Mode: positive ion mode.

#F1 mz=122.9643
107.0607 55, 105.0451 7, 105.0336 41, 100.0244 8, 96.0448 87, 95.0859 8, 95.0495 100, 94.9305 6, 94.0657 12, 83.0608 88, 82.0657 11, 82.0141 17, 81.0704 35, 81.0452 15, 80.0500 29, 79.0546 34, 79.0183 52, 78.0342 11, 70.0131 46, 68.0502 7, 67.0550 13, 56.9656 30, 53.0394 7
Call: No confident match or formula. Retention 5.9 min.

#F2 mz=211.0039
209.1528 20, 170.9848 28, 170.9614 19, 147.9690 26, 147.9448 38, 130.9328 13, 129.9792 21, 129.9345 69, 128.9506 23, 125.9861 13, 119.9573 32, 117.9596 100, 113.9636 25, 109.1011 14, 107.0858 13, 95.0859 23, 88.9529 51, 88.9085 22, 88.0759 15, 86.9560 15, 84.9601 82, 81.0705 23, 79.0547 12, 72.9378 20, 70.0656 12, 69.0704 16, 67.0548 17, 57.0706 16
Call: Reads as inorganic or metal-containing ion. Estimated probability 0.80. Retention 5.9 min.

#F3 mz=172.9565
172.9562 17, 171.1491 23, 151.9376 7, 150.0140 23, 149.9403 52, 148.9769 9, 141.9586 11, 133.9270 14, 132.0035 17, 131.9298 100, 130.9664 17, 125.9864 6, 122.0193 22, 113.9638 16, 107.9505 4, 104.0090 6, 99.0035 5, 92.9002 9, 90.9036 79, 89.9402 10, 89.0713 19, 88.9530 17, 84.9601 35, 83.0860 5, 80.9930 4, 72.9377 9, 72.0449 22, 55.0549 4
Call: Reads as inorganic or metal-containing ion. Estimated probability 0.80. Retention 5.9 min.

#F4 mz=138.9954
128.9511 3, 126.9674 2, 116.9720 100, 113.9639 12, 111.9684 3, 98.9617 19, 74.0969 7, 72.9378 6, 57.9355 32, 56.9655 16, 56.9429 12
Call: Reads as inorganic or metal-containing ion. Estimated probability 0.80. Retention 6.0 min.

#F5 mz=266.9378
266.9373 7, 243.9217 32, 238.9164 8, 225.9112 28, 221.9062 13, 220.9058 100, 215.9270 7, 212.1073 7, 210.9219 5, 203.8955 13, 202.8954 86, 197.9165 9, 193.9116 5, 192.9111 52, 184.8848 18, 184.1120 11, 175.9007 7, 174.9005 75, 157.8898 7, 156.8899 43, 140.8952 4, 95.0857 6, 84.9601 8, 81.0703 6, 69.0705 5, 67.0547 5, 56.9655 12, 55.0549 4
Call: Reads as inorganic or metal-containing ion. Estimated probability 0.80. Retention 6.0 min.

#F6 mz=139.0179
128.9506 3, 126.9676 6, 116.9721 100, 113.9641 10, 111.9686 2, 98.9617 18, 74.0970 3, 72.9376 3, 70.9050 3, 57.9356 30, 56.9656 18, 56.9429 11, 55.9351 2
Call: Reads as inorganic or metal-containing ion. Estimated probability 0.80. Retention 6.0 min.

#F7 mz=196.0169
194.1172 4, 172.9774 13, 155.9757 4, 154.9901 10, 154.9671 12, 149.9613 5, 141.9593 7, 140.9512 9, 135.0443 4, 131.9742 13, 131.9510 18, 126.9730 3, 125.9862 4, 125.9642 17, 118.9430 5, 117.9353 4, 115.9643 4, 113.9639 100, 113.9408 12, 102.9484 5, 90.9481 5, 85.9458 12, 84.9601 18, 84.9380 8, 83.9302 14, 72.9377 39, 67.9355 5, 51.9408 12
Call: Reads as inorganic or metal-containing ion. Estimated probability 0.80. Retention 6.0 min.

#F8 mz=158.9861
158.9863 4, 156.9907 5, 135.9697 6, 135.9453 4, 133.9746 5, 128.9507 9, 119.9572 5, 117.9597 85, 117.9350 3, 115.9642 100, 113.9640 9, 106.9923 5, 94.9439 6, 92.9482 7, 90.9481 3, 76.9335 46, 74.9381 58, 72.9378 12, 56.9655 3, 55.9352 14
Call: Reads as inorganic or metal-containing ion. Estimated probability 0.80. Retention 6.0 min.

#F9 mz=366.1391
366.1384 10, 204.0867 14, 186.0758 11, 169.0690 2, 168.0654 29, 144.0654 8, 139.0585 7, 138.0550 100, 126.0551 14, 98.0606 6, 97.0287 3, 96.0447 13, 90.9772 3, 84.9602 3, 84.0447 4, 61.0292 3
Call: Tentatively Gal.beta.1-4GlcNAc, CC(=O)NC1C(O)OC(CO)C(OC2OC(CO)C(O)C(O)C2O)C1O or a related isomer (C14H25NO11, [M+H-H2O]+). Class: Organooxygen compounds. Estimated probability 0.52. Retention 6.0 min.
Peak assignments: m/z 96.0447 C5H6NO+; m/z 98.0606 C5H8NO+; m/z 126.0551 C6H8NO2+; m/z 138.0550 C7H8NO2+; m/z 144.0654 C6H10NO3+; m/z 168.0654 C8H10NO3+; m/z 186.0758 C8H12NO4+; m/z 204.0867 C8H14NO5+; m/z 366.1384 precursor
Candidates for C14H25NO11 [M+H-H2O]+, with the chance of each: Gal.beta.1-4GlcNAc, CC(=O)NC1C(O)OC(CO)C(OC2OC(CO)C(O)C(O)C2O)C1O: 52%; Glycan Lacto-N-biose, CC(=O)NC1C(O)OC(CO)C(O)C1OC1OC(CO)C(O)C(O)C1O: 6%; none of these: 42%

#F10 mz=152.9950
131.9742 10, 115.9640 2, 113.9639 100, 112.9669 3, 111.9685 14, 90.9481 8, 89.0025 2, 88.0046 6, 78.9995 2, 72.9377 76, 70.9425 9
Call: Reads as inorganic or metal-containing ion. Estimated probability 0.80. Retention 6.0 min.

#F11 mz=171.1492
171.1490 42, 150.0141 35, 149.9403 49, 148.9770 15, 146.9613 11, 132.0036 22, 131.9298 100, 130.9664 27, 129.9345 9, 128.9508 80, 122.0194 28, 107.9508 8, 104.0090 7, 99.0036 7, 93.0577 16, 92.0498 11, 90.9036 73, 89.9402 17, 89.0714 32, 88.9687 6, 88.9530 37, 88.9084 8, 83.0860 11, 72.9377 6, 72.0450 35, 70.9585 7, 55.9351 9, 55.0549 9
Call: Ion formula C9H19N2O+; adduct and structure open. A better scan would help confirm this. Much of the strong signal is not assigned to this ion. Retention 6.0 min.

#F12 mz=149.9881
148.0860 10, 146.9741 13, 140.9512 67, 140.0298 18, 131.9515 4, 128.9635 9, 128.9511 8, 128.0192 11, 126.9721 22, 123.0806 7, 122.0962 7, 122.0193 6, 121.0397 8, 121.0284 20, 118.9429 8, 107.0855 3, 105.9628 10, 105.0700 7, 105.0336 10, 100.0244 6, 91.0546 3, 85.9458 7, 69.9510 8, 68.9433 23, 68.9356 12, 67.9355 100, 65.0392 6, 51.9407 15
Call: Reads as inorganic or metal-containing ion. Estimated probability 0.80. Retention 6.0 min.

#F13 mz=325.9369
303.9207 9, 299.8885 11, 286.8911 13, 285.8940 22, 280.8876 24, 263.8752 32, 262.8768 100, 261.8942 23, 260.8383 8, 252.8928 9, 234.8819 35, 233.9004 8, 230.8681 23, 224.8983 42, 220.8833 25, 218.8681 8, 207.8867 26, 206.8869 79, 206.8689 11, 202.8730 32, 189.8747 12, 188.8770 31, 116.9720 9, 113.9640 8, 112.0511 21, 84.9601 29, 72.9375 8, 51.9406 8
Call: Reads as inorganic or metal-containing ion. Estimated probability 0.80. Retention 6.0 min.

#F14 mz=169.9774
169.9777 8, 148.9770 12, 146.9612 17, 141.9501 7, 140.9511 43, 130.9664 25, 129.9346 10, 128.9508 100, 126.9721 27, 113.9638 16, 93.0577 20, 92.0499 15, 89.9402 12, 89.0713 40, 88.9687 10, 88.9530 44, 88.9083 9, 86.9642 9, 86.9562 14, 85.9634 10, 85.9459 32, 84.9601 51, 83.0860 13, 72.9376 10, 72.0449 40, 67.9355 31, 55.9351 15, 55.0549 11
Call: Reads as inorganic or metal-containing ion. Estimated probability 0.80. Retention 6.0 min.

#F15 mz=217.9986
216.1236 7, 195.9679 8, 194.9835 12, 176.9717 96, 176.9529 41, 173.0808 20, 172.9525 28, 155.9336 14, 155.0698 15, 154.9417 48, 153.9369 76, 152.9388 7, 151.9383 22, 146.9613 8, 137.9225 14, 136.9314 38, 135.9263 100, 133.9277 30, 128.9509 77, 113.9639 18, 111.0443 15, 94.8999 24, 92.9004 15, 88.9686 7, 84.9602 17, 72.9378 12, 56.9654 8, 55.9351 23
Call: Reads as inorganic or metal-containing ion. Estimated probability 0.80. Retention 6.0 min.

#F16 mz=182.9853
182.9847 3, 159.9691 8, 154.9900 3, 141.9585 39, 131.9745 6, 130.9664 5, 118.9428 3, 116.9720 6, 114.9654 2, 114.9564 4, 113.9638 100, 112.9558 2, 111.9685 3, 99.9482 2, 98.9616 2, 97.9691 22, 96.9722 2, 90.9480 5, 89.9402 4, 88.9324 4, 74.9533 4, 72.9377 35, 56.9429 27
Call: Reads as inorganic or metal-containing ion. Estimated probability 0.80. Retention 6.0 min.

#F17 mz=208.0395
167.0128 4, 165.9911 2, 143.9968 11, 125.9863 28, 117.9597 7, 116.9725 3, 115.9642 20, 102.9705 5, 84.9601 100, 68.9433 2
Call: Reads as inorganic or metal-containing ion. A better scan would help confirm this. Estimated probability 0.78. Retention 6.0 min.

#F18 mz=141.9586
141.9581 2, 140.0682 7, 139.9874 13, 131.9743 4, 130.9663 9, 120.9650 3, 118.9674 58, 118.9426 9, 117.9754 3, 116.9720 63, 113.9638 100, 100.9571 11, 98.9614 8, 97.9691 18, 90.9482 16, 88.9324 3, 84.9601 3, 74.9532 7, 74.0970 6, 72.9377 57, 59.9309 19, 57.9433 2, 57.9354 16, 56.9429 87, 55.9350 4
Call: Reads as inorganic or metal-containing ion. Estimated probability 0.80. Retention 6.0 min.

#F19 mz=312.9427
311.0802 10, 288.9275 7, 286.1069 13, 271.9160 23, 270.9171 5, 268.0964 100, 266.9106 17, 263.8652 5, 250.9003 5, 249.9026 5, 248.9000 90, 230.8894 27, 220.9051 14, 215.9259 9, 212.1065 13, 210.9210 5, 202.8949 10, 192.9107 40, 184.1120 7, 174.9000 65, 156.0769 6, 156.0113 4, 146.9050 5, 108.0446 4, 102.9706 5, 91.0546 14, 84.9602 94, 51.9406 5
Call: Reads as inorganic or metal-containing ion. Estimated probability 0.80. Retention 6.0 min.

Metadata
Species: Mus musculus
MS platform: Q Exactive
Study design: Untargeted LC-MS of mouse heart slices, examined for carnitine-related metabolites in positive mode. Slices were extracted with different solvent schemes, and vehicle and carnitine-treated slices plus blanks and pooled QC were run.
Run type: standard
Method: C8 column, positive mode, Q Exactive
Project: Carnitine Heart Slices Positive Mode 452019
